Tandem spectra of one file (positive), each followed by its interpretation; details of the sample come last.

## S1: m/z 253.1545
* 84.0825   6
* 94.0292   6 <C5H4NO+>
* 123.0438   100 <C7H7O2+>
* 124.0471   8
* 137.0586   6 <C8H9O2+>
* 148.0841   5
* 165.0540   31 <C9H9O3+ (loss of C4H12N2)>
* 236.1275   30 <C13H18NO3+ (loss of NH3)>
* 237.1342   10
* 253.1551   8 <C13H21N2O3+ precursor>
ID: [M+H]+ of C13H20N2O3; best candidate, uncertain: N-(4-aminobutyl)-3-(3,4-dihydroxyphenyl)propanimidic acid, NCCCCNC(=O)CCc1ccc(O)c(O)c1. Likely class: Phenols. Confidence 0.69. Observed at 85 s.
Candidates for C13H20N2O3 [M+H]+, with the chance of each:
N-(4-aminobutyl)-3-(3,4-dihydroxyphenyl)propanimidic acid, NCCCCNC(=O)CCc1ccc(O)c(O)c1: 69%
not listed: 31%

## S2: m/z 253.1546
* 91.0556   3
* 119.0501   2
* 123.0442   100 <C7H7O2+ from *Cc1ccc(O)c(O)c1>
* 124.0472   7
* 137.0600   5 <C8H9O2+ from *CCc1ccc(O)c(O)c1>
* 165.0543   16 <C9H9O3+ from *C(=O)CCc1ccc(O)c(O)c1>
* 166.0594   2
* 195.1131   3
* 236.1282   19 <C13H18NO3+ (loss of NH3)>
* 237.1302   2
ID: Likely N-(4-aminobutyl)-3-(3,4-dihydroxyphenyl)propanimidic acid, NCCCCNC(=O)CCc1ccc(O)c(O)c1 (C13H20N2O3, [M+H]+). Likely class: Phenols. Confidence 0.73. Observed at 89 s.
Candidates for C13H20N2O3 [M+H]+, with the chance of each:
N-(4-aminobutyl)-3-(3,4-dihydroxyphenyl)propanimidic acid, NCCCCNC(=O)CCc1ccc(O)c(O)c1: 73%
not listed: 27%

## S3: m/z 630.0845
* 81.0491   12
* 97.0273   25
* 98.0332   12
* 112.0504   100 <C4H6N3O+>
* 130.0482   16
* 152.0611   11
* 176.9960   14
* 179.0504   11
* 193.0516   16
* 231.0418   13
ID: Best ion formula, uncertain: C18H26N5O16P2+. Confidence 0.58. Observed at 42 s.
Candidates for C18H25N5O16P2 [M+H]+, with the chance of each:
Nc1ccn(C2OC(COP(=O)(O)OP(=O)(O)OCC3OC(n4ccc(=O)[nH]c4=O)C(O)C3O)C(O)C2O)c(=O)n1: 15%
Nc1ccn(C2OC(COP(=O)(O)O)C(O)C2OP(=O)(O)OCC2OC(n3ccc(=O)[nH]c3=O)C(O)C2O)c(=O)n1: 6%
Nc1ccn(C2OC(COP(=O)(O)O)C(OP(=O)(O)OCC3OC(n4ccc(=O)[nH]c4=O)C(O)C3O)C2O)c(=O)n1: 5%
Nc1ccn(C2OC(COP(=O)(O)OC3C(COP(=O)(O)O)OC(n4ccc(=O)[nH]c4=O)C3O)C(O)C2O)c(=O)n1: 3%
Nc1ccn(C2OC(COP(=O)(O)OC3C(O)C(COP(=O)(O)O)OC3n3ccc(=O)[nH]c3=O)C(O)C2O)c(=O)n1: 3%
not listed: 68%

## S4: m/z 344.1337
* 119.0474   31
* 123.0435   75 <C7H7O2+>
* 136.0757   88 <C8H10NO+>
* 147.0431   42 <C9H7O2+>
* 148.0741   75
* 165.0552   65 <C9H9O3+>
* 262.1061   28 <C14H16NO4+ (loss of CH6O4)>
* 280.1178   100 <C14H18NO5+ (loss of CH2O2 + H2O)>
* 308.1140   56 <C15H18NO6+ (loss of 2 H2O)>
* 326.1236   28 <C15H20NO7+ (loss of H2O)>
ID: [M+H]+ of C15H21NO8; probably N-Fructosyl tyrosine, O=C(O)C(Cc1ccc(O)cc1)NCC1(O)OC(CO)C(O)C1O or a near isomer. Likely class: Carboxylic acids and derivatives. Confidence 0.80. Observed at 39 s.
Candidates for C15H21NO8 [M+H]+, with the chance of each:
N-(1-deoxy-fructopyranos-1-yl)-tyrosine betaine, O=C(O)C(Cc1ccc(O)cc1)NCC1(O)OCC(O)C(O)C1O: 16%
N-Fructosyl tyrosine, O=C(O)C(Cc1ccc(O)cc1)NCC1(O)OC(CO)C(O)C1O: 16%
O=C(O)C(Cc1ccc(O)cc1)NCC(=O)C(O)C(O)C(O)CO: 4%
not listed: 64%

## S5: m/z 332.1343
* 106.0661   4
* 108.0810   65 <C7H10N+>
* 123.0676   5
* 124.0755   15 <C7H10NO+>
* 134.0600   15 <C8H8NO+>
* 136.0747   14 <C8H10NO+>
* 152.0704   100 <C8H10NO2+>
* 153.0742   7
* 314.1230   19 <C14H20NO7+ (loss of H2O)>
* 332.1341   9 <C14H22NO8+ precursor>
ID: Tentatively Pyridoxine + O-Hex, Cc1ncc(COC2OC(CO)C(O)C(O)C2O)c(CO)c1O or a related isomer (C14H21NO8, [M+H]+). Likely class: Pyridines and derivatives. Confidence 0.68. Observed at 37 s.
Candidates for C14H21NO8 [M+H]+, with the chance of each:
Pyridoxine + O-Hex, Cc1ncc(COC2OC(CO)C(O)C(O)C2O)c(CO)c1O: 24%
Cc1ncc(COCC2OC(O)C(O)C(O)C2O)c(CO)c1O: 6%
Cc1ncc(COC2(CO)OC(CO)C(O)C2O)c(CO)c1O: 4%
not listed: 66%

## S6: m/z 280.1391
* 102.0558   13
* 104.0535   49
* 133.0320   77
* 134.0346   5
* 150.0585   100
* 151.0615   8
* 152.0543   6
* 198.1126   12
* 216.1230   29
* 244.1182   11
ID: Best ion formula, uncertain: C11H22NO7+. Much of the strong signal is not assigned to this ion. Observed at 25 s.

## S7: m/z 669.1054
* 94.0388   16 <C4H4N3+>
* 97.0267   31
* 112.0514   38
* 152.0547   100 <C4H10NO5+>
* 208.0671   27
* 322.1904   15
* 404.0208   17
* 558.0642   19
* 622.0285   19
* 623.0465   17
ID: Best ion formula, uncertain: C19H27N8O15P2+. Confidence 0.58. Observed at 49 s.
Candidates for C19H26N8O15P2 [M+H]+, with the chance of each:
Nc1ccn(C2OC(COP(=O)(O)OC3C(COP(=O)(O)O)OC(n4cnc5c(O)nc(N)nc54)C3O)C(O)C2O)c(=O)n1: 14%
Nc1ccn(C2OC(COP(=O)(O)OC3C(O)C(COP(=O)(O)O)OC3n3cnc4c(=O)[nH]c(N)nc43)C(O)C2O)c(=O)n1: 11%
Nc1ccn(C2OC(CO)C(O)C2OP(=O)(O)OCC2OC(n3cnc4c(=O)[nH]c(N)nc43)C(O)C2OP(=O)(O)O)c(=O)n1: 6%
Nc1ccn(C2OC(COP(=O)(O)OP(=O)(O)OCC3OC(n4cnc5c(=O)[nH]c(N)nc54)C(O)C3O)C(O)C2O)c(=O)n1: 5%
Nc1ccn(C2OC(COP(=O)(O)O)C(OP(=O)(O)OCC3OC(n4cnc5c(=O)[nH]c(N)nc54)C(O)C3O)C2O)c(=O)n1: 5%
not listed: 59%

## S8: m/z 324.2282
* 112.1088   15
* 137.0591   57 <C8H9O2+>
* 138.0586   17
* 150.0577   12
* 178.0822   11
* 179.0703   19 <C10H11O3+>
* 203.1051   11
* 236.1282   100 <C13H18NO3+ (loss of C4H12N2)>
* 237.1297   20
* 307.2053   18
ID: Best ion formula, uncertain: C17H30N3O3+. Confidence 0.60. Observed at 94 s.

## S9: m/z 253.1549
* 105.0324   4
* 123.0443   100 <C7H7O2+ from *Cc1ccc(O)c(O)c1>
* 124.0485   7
* 137.0595   7 <C8H9O2+ from *CCc1ccc(O)c(O)c1>
* 165.0547   18 <C9H9O3+ from *C(=O)CCc1ccc(O)c(O)c1>
* 236.1277   21 <C13H18NO3+ (loss of NH3)>
* 237.1292   3
* 253.1573   3 <C13H21N2O3+ precursor>
ID: Likely N-(4-aminobutyl)-3-(3,4-dihydroxyphenyl)propanimidic acid, NCCCCNC(=O)CCc1ccc(O)c(O)c1 (C13H20N2O3, [M+H]+). Likely class: Phenols. Confidence 0.73. Observed at 87 s.
Candidates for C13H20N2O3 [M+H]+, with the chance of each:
N-(4-aminobutyl)-3-(3,4-dihydroxyphenyl)propanimidic acid, NCCCCNC(=O)CCc1ccc(O)c(O)c1: 73%
not listed: 27%

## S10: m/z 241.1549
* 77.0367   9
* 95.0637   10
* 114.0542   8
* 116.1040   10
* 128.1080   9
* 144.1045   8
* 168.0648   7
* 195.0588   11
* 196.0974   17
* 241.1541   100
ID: Best ion formula, uncertain: C12H21N2O3+. A better scan would help confirm this. Observed at 30 s.

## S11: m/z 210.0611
* 87.0085   10 <C3H3O3+>
* 111.0084   100 <C5H3O3+ (loss of CH9NO4)>
* 112.0104   10
* 115.0028   17 <C4H3O4+ (loss of C2H9NO3)>
* 120.0872   4
* 129.0177   41 <C5H5O4+ (loss of CH7NO3)>
* 130.0226   4
* 139.0023   97
* 140.0054   15
* 157.0143   11 <C6H5O5+ (loss of 2 H2O + NH3)>
ID: Likely Citric acid, O=C(O)CC(O)(CC(=O)O)C(=O)O (C6H8O7, [M+NH4]+). Likely class: Carboxylic acids and derivatives. Confidence 0.78. Observed at 28 s.
Candidates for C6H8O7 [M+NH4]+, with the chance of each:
Citric acid, O=C(O)CC(O)(CC(=O)O)C(=O)O: 78%
not listed: 22%

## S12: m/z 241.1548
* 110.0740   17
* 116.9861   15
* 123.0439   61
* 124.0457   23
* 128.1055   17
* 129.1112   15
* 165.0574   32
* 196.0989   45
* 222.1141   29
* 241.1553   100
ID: Best ion formula, uncertain: C12H21N2O3+. A better scan would help confirm this. Much of the strong signal is not assigned to this ion. Observed at 63 s.

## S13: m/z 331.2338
* 84.0809   26 <C5H10N+>
* 101.0787   12
* 129.1016   100
* 147.1124   20 <C6H15N2O2+>
* 152.0675   15 <C3H10N3O4+>
* 157.1364   12
* 200.1395   11 <C9H18N3O2+>
* 201.1214   38
* 208.1272   14
* 218.1515   42
ID: Best ion formula, uncertain: C15H31N4O4+. A better scan would help confirm this. Confidence 0.87. Observed at 56 s.
Candidates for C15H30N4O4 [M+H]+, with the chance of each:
Lys-Ala-Leu, CC(C)CC(NC(=O)C(C)NC(=O)C(N)CCCCN)C(=O)O: 12%
Lys-Ile-Ala, CCC(C)C(NC(=O)C(N)CCCCN)C(=O)NC(C)C(=O)O: 4%
Lys-Ala-Ile, CCC(C)C(NC(=O)C(C)NC(=O)C(N)CCCCN)C(=O)O: 4%
Ile-Lys-Ala, CCC(C)C(N)C(=O)NC(CCCCN)C(=O)NC(C)C(=O)O: 3%
Lys-Leu-Ala, CC(C)CC(NC(=O)C(N)CCCCN)C(=O)NC(C)C(=O)O: 3%
not listed: 74%

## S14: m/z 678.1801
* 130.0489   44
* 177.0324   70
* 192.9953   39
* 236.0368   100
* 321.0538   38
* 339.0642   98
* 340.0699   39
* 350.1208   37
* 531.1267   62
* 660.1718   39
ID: Neutral losses: H2O to 660.1718. Ranked ion formulas (unconfirmed): C29H32N3O16+ 0.10. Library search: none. Observed at 88 s.

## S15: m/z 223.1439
* 77.0436   3
* 107.0493   100 <C7H7O+>
* 107.0744   4
* 108.0496   8
* 112.0773   3
* 136.0740   11
* 137.0797   4
* 152.0709   4 <C8H10NO2+ (loss of C4H9N)>
* 206.1172   17 <C12H16NO2+ (loss of NH3)>
* 206.1676   3
ID: Best ion formula, uncertain: C12H19N2O2+. A better scan would help confirm this. Confidence 0.89. Observed at 64 s.

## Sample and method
Sample origin: Solanum tuberosum
Mass spectrometer: maXis Impact
Material: potato tuber
Treatment: Steamed
Flesh color: White
Method: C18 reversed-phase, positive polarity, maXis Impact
Strain: Russet Burbank
Study: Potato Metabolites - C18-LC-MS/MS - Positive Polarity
